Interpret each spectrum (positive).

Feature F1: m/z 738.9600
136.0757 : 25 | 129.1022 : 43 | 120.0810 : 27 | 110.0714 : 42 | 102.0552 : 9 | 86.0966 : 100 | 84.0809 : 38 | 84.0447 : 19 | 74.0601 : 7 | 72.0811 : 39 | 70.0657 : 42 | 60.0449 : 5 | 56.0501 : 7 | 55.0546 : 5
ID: Fragments with one fitting formula: 120.0810 C8H10N+, 110.0714 C5H8N3+, 102.0552 C4H8NO2+, 86.0966 C5H12N+, 84.0809 C5H10N+, 84.0447 C4H6NO+, 74.0601 C3H8NO+, 72.0811 C4H10N+, 70.0657 C4H8N+, 60.0449 C2H6NO+, 56.0501 C3H6N+, 55.0546 C4H7+. Often a marker: 120.0810 (phenylalanine immonium), 110.0714 (histidine immonium), 86.0966 (leucine or isoleucine immonium); isomers are possible. It comes off at 4.3 min.

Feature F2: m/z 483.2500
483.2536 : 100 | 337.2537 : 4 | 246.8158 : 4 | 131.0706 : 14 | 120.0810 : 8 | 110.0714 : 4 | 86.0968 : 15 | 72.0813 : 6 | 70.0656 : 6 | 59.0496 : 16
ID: Ranked ion formulas (unconfirmed): C27H35N2O6+ (84% of fragment height). Fragments with one fitting formula: 131.0706 C6H11O3+, 120.0810 C8H10N+, 110.0714 C5H8N3+, 86.0968 C5H12N+, 72.0813 C4H10N+, 70.0656 C4H8N+, 59.0496 C3H7O+. Often a marker: 120.0810 (phenylalanine immonium), 110.0714 (histidine immonium), 86.0968 (leucine or isoleucine immonium); isomers are possible. It comes off at 4.3 min.

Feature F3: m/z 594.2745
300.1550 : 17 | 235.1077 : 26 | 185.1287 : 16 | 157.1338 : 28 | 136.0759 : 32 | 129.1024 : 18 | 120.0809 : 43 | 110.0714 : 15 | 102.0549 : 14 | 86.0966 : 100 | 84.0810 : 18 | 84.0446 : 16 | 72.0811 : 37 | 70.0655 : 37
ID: Fragments with one fitting formula: 157.1338 C8H17N2O+, 136.0759 C8H10NO+, 129.1024 C6H13N2O+, 120.0809 C8H10N+, 110.0714 C5H8N3+, 102.0549 C4H8NO2+, 86.0966 C5H12N+, 84.0810 C5H10N+, 84.0446 C4H6NO+, 72.0811 C4H10N+, 70.0655 C4H8N+. Often a marker: 136.0759 (tyrosine immonium), 120.0809 (phenylalanine immonium), 86.0966 (leucine or isoleucine immonium); isomers are possible. It comes off at 2.8 min.

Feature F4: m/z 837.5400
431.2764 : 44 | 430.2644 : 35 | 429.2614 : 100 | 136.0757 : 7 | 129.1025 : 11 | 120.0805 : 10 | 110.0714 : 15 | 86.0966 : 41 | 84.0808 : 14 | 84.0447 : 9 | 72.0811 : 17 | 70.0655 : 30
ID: Fragments with one fitting formula: 129.1025 C6H13N2O+, 120.0805 C8H10N+, 110.0714 C5H8N3+, 86.0966 C5H12N+, 84.0808 C5H10N+, 84.0447 C4H6NO+, 72.0811 C4H10N+, 70.0655 C4H8N+. Often a marker: 110.0714 (histidine immonium), 86.0966 (leucine or isoleucine immonium), 70.0655 (proline immonium); isomers are possible. It comes off at 4.6 min.

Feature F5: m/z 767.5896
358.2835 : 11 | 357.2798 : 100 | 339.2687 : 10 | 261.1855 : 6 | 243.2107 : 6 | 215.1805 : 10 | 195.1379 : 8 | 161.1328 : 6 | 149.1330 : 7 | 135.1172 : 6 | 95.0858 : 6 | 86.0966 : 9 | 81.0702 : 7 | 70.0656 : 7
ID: Fragments with one fitting formula: 161.1328 C12H17+, 149.1330 C11H17+, 135.1172 C10H15+, 95.0858 C7H11+, 86.0966 C5H12N+, 81.0702 C6H9+, 70.0656 C4H8N+. It comes off at 5.7 min.

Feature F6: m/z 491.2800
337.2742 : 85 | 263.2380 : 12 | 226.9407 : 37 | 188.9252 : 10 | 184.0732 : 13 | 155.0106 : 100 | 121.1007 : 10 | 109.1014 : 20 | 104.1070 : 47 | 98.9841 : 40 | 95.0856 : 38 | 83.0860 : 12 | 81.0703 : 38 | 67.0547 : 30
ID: Fragments with one fitting formula: 121.1007 C9H13+, 109.1014 C8H13+, 104.1070 C5H14NO+, 95.0856 C7H11+, 83.0860 C6H11+, 81.0703 C6H9+, 67.0547 C5H7+. Often a marker: 104.1070 (choline); isomers are possible. It comes off at 6.3 min.

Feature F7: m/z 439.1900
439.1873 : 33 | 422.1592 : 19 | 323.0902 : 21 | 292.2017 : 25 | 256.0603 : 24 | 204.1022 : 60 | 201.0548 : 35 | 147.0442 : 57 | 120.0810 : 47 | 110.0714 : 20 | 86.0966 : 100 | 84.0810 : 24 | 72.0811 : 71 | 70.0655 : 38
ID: Fragments with one fitting formula: 120.0810 C8H10N+, 110.0714 C5H8N3+, 86.0966 C5H12N+, 84.0810 C5H10N+, 72.0811 C4H10N+, 70.0655 C4H8N+. Often a marker: 120.0810 (phenylalanine immonium), 110.0714 (histidine immonium), 86.0966 (leucine or isoleucine immonium); isomers are possible. It comes off at 2.9 min.

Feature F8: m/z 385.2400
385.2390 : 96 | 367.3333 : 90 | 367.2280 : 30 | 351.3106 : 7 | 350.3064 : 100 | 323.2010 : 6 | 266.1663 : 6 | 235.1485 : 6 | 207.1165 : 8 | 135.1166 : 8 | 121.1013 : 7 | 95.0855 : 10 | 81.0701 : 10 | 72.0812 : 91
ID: Fragments with one fitting formula: 135.1166 C10H15+, 121.1013 C9H13+, 95.0855 C7H11+, 81.0701 C6H9+, 72.0812 C4H10N+. It comes off at 4.8 min.

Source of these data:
Organism: Mus musculus
Acquired on: Q Exactive
Preparation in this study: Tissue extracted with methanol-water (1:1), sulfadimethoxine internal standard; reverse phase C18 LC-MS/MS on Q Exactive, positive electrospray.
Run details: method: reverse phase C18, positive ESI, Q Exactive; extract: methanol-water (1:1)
Project: ABX 3D Mouse Plates 1-16
